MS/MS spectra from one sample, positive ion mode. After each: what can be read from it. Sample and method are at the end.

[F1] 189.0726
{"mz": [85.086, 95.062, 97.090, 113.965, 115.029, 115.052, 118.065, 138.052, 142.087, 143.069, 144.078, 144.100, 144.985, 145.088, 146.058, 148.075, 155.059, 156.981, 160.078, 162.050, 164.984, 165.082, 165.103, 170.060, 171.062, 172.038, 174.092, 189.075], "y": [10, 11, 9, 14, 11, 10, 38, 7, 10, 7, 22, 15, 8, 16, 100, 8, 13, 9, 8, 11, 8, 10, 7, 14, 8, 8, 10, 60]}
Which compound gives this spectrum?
Formula: undetermined. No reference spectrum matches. It comes off at 2.0 min.

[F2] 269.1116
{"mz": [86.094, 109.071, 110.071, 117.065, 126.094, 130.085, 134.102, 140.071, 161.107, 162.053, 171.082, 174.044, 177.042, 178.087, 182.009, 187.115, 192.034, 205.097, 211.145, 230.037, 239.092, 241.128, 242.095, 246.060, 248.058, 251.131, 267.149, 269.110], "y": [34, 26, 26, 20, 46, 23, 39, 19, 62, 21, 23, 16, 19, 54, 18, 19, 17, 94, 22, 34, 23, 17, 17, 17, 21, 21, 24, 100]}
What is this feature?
Tentative composition C12H17N2O5+. A better scan would help confirm this. It comes off at 2.3 min.

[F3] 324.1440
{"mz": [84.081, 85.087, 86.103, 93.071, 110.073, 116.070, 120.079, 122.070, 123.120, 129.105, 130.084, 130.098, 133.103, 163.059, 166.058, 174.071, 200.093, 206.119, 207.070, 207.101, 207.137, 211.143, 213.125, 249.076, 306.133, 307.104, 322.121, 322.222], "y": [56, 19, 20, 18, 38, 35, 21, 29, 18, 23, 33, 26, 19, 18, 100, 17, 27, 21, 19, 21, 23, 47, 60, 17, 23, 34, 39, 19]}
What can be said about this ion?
Precursor loses H2O to 306.133. Small ions: 116.070 C5H10NO2+, 93.071 C7H9+, 84.081 C5H10N+. Often a marker: 84.081 (lysine or pipecolate immonium); isomers are possible. Formula: undetermined. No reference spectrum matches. It comes off at 2.0 min.

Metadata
Organism or sample type: Mus musculus
MS platform: maXis
Preparation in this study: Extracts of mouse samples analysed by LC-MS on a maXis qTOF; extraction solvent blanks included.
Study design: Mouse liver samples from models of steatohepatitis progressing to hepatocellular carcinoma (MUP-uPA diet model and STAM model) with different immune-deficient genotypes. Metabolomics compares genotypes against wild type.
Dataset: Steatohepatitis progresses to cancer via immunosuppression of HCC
